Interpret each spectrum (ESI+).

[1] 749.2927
377.1339: 100.0
749.2875: 66.2 C42H46NaO11+ precursor
395.1478: 64.6
578.1557: 57.1 C32H27NaO9+•
579.1624: 49.0
548.2750: 30.5
580.1693: 30.3
377.2307: 29.7
471.3512: 28.6
376.1248: 27.6
Result: Ion formula probably C42H46NaO11+. (p = 0.58). Observed at 655 s.
Candidates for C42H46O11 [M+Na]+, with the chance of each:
  Paradisin A, CC(=CCOc1c2ccoc2cc2oc(=O)ccc12)CCC(OC(C)(C)C(O)CCC(C)=CCOc1c2ccoc2cc2oc(=O)ccc12)C(C)(C)O: 30%
  CC(=CCOc1c2c(cc3occc13)OC1(C=C2)OC(CCC(C)=CCOc2c3ccoc3cc3oc(=O)ccc23)C(C)(C)O1)CCC(O)C(C)(C)O: 18%
  CC(=CCOc1c2c(cc3ccoc13)OC1(C=C2)OC(CCC(C)=CCOc2c3ccoc3cc3oc(=O)ccc23)C(C)(C)O1)CCC(O)C(C)(C)O: 3%
  something else: 49%

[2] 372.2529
135.0432: 100.0 C8H7O2+
372.2512: 75.3 C23H34NO3+ precursor
182.1555: 13.6
163.0733: 12.5
149.0582: 10.4 C9H9O2+
136.0484: 9.9
133.0672: 9.6
147.0783: 9.4
145.0710: 9.2
135.0772: 8.5
Result: Ion formula probably C23H34NO3+. (p = 0.79). Observed at 661 s.

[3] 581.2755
535.2690: 100.0 C33H35N4O3+ (loss of CH2O2)
537.2871: 72.0 C33H37N4O3+ (loss of CO2)
538.2881: 39.1
536.2729: 35.0
539.2942: 12.1
579.3599: 12.0
449.2265: 6.9
517.2488: 6.4
301.1428: 6.4
144.0815: 5.6 C10H10N+
Result: Likely formula C34H36N4O5 ([M+H]+, ion C34H37N4O5+). Likely class: Tetrapyrroles and derivatives. (p = 0.88). Observed at 664 s.
Candidates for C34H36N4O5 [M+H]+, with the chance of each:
  C=Cc1c2[nH]c(c1C)C=C1NC(=C3c4[nH]c(c(C)c4C(=O)C3C(=O)O)C=c3[nH]c(c(C)c3CC)=C2)C(CCC(=O)O)C1C: 44%
  C=Cc1c(C)c2cc3nc(c(CC(=O)O)c4[nH]c(cc5nc(cc1[nH]2)C(C)=C5CC)c(C)c4C(=O)O)C(CCC=O)C3C: 8%
  CCC1=C(C)c2cc3nc(cc4[nH]c(c5c6[nH]c(cc1n2)c(C)c6C(=O)OC5=O)C(CCC(=O)O)C4C)C(C)=C3C(C)C: 8%
  something else: 40%

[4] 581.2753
537.2845: 100.0 C33H37N4O3+ (loss of CO2)
535.2698: 85.9 C33H35N4O3+ (loss of CH2O2)
538.2873: 49.1
536.2657: 19.7
579.3518: 16.9
579.2574: 14.6
491.2879: 10.7
118.0851: 10.5 C5H12NO2+
517.2599: 9.1 C33H33N4O2+ (loss of CH2O2 + H2O)
536.3453: 8.9
Result: Ion formula probably C34H37N4O5+. (p = 0.58). Observed at 667 s.
Candidates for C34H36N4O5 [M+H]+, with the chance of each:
  C=Cc1c2[nH]c(c1C)C=C1NC(=C3c4[nH]c(c(C)c4C(=O)C3C(=O)O)C=c3[nH]c(c(C)c3CC)=C2)C(CCC(=O)O)C1C: 39%
  C=Cc1c2[nH]c(c1C)C=C1NC(=C3CC(=O)OC(=O)c4c3[nH]c(c4C)C=c3[nH]c(c(C)c3CC)=C2)C(CCC(=O)O)C1C: 5%
  something else: 56%

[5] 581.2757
537.2852: 100.0 C33H37N4O3+ (loss of CO2)
535.2719: 61.6 C33H35N4O3+ (loss of CH2O2)
536.2740: 35.3 C33H36N4O3+•
538.2874: 28.0
579.3550: 18.4
539.2916: 14.3
507.2822: 11.8
301.1418: 9.1 C18H21O4+
508.2485: 8.8 C33H34NO4+ (loss of CH3N3O)
579.2166: 8.2
Result: Likely formula C34H36N4O5 ([M+H]+, ion C34H37N4O5+). Likely class: Tetrapyrroles and derivatives. (p = 0.86). Observed at 669 s.
Candidates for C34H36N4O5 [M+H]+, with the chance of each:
  C=Cc1c2[nH]c(c1C)C=C1NC(=C3c4[nH]c(c(C)c4C(=O)C3C(=O)O)C=c3[nH]c(c(C)c3CC)=C2)C(CCC(=O)O)C1C: 44%
  C=Cc1c(C)c2cc3nc(c(CC(=O)O)c4[nH]c(cc5nc(cc1[nH]2)C(C)=C5CC)c(C)c4C(=O)O)C(CCC=O)C3C: 8%
  CCC1=C(C)c2cc3nc(cc4[nH]c(c5c6[nH]c(cc1n2)c(C)c6C(=O)OC5=O)C(CCC(=O)O)C4C)C(C)=C3C(C)C: 8%
  something else: 40%

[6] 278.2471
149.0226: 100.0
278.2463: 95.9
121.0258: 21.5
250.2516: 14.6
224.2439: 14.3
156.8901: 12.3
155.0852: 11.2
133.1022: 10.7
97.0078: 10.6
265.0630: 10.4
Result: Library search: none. No confident formula. Precursor loses CO to 250.2516. Observed at 675 s.

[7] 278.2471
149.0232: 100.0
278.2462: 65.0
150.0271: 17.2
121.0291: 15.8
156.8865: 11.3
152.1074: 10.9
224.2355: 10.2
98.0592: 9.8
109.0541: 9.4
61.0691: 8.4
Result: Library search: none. No confident formula. Small ions: 152.1074 C9H14NO+. Observed at 677 s.

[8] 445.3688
165.0903: 100.0 C10H13O2+
166.0923: 13.7
149.0968: 10.7 C10H13O+
137.0926: 8.9
203.1046: 8.9
177.0930: 8.8
123.0440: 8.2 C7H7O2+
205.1190: 7.9
151.0757: 7.3 C9H11O2+
147.0407: 6.8
Result: Likely formula C29H48O3 ([M+H]+, ion C29H49O3+). (p = 0.70). Observed at 677 s.

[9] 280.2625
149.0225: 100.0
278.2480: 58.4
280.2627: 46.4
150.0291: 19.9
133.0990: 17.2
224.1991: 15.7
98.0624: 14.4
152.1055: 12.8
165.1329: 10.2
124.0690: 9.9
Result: Ion formula C18H34NO+; adduct and structure open. This scan alone may not settle the call. Some main peaks are unassigned, so the spectrum may be mixed. Observed at 683 s.

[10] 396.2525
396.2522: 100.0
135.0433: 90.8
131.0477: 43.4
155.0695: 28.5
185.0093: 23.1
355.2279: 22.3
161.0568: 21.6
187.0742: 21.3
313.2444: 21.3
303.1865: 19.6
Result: Ion formula probably C25H34NO3+. Some main peaks are unassigned, so the spectrum may be mixed. Observed at 687 s.

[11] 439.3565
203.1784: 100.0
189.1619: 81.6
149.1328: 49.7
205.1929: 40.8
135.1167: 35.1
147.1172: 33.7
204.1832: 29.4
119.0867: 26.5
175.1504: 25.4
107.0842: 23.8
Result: Ion formula C30H47O2+; adduct and structure open. This scan alone may not settle the call. Some main peaks are unassigned, so the spectrum may be mixed. Observed at 690 s.

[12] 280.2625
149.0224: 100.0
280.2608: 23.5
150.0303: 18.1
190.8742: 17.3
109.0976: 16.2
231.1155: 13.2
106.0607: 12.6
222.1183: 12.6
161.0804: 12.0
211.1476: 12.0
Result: Ion formula probably C18H34NO+. This scan alone may not settle the call. Some main peaks are unassigned, so the spectrum may be mixed. Observed at 695 s.

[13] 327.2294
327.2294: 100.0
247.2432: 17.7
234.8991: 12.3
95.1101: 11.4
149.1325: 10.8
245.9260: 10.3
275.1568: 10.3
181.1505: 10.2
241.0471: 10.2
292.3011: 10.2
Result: Ion formula probably C20H32NaO2+. This scan alone may not settle the call. Observed at 704 s.

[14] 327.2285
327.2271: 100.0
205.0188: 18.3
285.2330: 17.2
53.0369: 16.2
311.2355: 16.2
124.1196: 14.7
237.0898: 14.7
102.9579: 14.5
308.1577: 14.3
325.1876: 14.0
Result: Ion formula probably C20H32NaO2+. This scan alone may not settle the call. Some main peaks are unassigned, so the spectrum may be mixed. Observed at 705 s.

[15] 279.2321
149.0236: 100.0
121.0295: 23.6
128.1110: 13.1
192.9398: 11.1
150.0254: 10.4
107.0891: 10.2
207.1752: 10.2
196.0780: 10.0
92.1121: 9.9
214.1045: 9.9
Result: Ion formula probably C18H31O2+. Some main peaks are unassigned, so the spectrum may be mixed. Observed at 708 s.

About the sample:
Organism or sample type: Homo sapiens
Acquired on: maXis
Study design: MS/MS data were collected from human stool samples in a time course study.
Material: stool
Method: maXis instrument, MS/MS
Dataset: Human Stool Study from Human Stool
